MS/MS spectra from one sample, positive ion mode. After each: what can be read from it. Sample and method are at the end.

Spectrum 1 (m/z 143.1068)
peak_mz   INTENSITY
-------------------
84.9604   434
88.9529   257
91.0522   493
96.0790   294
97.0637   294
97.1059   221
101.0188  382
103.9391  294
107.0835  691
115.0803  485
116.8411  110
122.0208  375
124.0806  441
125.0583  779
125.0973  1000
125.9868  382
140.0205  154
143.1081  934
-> Composition C8H15O2+; not identified further. Much of the strong signal is not assigned to this ion. Elutes at 2.1 min.

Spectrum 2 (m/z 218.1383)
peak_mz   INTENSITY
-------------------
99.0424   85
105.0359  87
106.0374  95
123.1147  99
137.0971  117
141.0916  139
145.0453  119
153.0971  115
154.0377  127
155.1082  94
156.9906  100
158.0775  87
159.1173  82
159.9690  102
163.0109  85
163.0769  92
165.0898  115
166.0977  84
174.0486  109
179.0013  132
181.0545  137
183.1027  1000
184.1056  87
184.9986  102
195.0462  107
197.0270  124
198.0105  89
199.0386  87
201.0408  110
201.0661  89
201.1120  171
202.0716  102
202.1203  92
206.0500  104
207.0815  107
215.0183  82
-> Composition C10H20NO4+; not identified further. Elutes at 2.1 min.

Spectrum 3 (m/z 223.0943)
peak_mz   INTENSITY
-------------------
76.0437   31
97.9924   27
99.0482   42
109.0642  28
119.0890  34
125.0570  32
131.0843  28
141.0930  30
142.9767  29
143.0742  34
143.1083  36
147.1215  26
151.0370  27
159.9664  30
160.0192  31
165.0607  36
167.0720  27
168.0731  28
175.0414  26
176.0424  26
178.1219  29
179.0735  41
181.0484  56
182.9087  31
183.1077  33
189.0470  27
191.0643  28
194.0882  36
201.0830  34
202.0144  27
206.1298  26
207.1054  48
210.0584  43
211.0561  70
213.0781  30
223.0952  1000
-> Best ion formula, uncertain: C10H16NaO4+. This ion alone may not settle the call. Elutes at 2.1 min.

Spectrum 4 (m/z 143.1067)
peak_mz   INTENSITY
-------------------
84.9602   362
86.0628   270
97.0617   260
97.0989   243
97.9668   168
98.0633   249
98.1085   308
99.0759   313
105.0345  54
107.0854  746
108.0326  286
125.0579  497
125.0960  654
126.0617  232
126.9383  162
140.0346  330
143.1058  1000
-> Composition C8H15O2+; not identified further. Elutes at 2.1 min.

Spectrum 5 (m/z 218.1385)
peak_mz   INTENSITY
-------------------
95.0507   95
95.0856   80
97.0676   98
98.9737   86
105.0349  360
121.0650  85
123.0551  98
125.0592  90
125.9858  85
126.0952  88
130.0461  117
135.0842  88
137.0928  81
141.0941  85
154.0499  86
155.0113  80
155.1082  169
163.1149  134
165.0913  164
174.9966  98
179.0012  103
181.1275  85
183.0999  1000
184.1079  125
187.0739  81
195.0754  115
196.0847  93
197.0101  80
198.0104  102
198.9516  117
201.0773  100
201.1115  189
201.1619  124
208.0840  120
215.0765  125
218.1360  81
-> Best ion formula, uncertain: C10H20NO4+. Elutes at 2.2 min.

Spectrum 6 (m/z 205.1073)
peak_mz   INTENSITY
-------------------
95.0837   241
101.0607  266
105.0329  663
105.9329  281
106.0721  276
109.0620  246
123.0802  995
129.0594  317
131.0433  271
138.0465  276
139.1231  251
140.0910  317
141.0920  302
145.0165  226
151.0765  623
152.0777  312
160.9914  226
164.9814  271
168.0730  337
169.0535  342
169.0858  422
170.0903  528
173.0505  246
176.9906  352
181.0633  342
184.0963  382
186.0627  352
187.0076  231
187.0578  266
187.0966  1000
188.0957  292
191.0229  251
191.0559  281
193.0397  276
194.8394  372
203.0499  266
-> Best ion formula, uncertain: C9H17O5+. Much of the strong signal is not assigned to this ion. Elutes at 2.2 min.

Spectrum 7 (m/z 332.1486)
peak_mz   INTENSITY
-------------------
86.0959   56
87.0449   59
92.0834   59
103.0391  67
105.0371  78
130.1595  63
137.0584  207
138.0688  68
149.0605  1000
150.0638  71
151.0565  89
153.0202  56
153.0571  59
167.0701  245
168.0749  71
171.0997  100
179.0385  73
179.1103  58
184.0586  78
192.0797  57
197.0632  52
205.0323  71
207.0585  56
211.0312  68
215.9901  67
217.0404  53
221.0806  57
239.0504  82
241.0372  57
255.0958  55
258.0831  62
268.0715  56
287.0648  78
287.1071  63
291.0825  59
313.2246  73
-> Best ion formula, uncertain: C18H22NO5+. A better scan would help confirm this. (p = 0.79). Elutes at 2.2 min.
Assigned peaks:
221.0806 C12H13O4+
167.0701 C9H11O3+
149.0605 C9H9O2+
137.0584 C8H9O2+
103.0391 C4H7O3+
87.0449 C4H7O2+
86.0959 C5H12N+

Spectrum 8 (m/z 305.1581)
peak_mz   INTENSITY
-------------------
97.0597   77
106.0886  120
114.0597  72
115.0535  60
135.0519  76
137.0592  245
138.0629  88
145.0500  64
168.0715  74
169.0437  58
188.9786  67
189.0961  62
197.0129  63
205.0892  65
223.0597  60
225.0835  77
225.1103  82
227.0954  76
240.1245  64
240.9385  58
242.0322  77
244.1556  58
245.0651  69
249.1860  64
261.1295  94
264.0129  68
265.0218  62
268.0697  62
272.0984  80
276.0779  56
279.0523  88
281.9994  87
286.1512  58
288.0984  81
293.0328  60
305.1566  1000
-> Best ion formula, uncertain: C12H26NaO7+. This ion alone may not settle the call. Elutes at 2.2 min.

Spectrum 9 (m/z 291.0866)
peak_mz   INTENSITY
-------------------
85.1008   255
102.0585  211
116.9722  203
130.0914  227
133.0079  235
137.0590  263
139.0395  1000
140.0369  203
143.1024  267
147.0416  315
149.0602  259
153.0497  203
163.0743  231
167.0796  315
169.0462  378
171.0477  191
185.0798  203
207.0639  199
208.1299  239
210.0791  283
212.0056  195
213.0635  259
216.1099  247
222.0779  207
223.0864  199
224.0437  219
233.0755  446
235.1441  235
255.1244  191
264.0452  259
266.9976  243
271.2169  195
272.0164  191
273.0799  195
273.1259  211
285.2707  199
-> Best ion formula, uncertain: C15H15O6+. Much of the strong signal is not assigned to this ion. Elutes at 2.2 min.

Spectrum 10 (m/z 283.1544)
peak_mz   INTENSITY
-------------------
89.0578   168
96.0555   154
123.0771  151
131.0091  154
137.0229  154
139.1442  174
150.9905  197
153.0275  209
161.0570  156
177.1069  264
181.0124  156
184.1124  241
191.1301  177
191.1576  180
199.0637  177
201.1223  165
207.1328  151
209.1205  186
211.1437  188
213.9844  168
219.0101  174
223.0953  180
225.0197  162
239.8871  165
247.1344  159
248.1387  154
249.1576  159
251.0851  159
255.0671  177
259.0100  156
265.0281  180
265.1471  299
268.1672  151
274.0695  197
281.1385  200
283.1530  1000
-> Best ion formula, uncertain: C15H23O5+. A better scan would help confirm this. Much of the strong signal is not assigned to this ion. Elutes at 2.3 min.

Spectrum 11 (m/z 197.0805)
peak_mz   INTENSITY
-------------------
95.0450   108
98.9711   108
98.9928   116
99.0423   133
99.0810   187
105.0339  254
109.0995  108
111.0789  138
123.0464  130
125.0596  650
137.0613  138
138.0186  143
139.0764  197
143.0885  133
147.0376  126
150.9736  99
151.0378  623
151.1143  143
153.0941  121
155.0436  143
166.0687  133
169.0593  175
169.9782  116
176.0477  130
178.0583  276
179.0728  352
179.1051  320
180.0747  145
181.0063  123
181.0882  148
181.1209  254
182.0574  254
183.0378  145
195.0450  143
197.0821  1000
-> Best ion formula, uncertain: C10H13O4+. Elutes at 2.3 min.

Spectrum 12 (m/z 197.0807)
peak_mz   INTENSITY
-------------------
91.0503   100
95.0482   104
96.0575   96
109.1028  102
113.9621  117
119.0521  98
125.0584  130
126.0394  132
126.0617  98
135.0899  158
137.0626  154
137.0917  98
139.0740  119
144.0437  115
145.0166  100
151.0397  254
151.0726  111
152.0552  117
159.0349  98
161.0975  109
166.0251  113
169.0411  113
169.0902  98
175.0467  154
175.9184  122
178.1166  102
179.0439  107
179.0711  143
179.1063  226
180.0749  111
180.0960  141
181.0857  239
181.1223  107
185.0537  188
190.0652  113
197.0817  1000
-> Composition C10H13O4+; not identified further. Elutes at 2.3 min.

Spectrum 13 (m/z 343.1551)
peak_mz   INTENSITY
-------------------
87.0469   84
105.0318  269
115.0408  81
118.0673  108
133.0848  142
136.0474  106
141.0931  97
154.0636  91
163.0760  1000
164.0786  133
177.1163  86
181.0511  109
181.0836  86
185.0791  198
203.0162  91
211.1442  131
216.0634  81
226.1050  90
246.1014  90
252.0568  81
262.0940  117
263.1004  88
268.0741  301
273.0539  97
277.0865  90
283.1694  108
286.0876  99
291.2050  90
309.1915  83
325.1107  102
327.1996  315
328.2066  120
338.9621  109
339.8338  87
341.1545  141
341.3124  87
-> Ion C20H23O5+, likely [M+H]+ of C20H22O5; structure open. Elutes at 2.4 min.

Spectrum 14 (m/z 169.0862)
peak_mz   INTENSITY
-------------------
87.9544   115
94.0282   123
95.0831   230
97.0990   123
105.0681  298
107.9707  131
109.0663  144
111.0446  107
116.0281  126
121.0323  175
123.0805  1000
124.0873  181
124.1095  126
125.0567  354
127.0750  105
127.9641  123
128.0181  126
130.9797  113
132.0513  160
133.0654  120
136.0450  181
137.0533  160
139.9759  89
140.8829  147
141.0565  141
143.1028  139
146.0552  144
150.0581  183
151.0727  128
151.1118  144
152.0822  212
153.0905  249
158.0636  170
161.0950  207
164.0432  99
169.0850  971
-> Composition C9H13O3+; not identified further. Elutes at 2.4 min.

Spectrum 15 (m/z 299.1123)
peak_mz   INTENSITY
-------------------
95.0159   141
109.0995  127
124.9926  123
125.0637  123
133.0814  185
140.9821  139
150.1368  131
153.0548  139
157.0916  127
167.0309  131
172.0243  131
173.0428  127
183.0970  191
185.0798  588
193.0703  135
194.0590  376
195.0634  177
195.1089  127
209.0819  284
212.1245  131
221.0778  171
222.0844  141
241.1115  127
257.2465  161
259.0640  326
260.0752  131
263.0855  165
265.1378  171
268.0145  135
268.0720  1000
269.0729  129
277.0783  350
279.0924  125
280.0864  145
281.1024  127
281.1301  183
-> Best ion formula, uncertain: C14H19O7+. Possibly formed in the source. Much of the strong signal is not assigned to this ion. Elutes at 2.4 min.

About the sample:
Source: Homo sapiens
Instrument: maXis (Bruker Daltonics maXis series)
Preparation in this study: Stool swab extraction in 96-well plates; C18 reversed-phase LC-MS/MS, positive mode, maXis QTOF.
Material: human stool
Data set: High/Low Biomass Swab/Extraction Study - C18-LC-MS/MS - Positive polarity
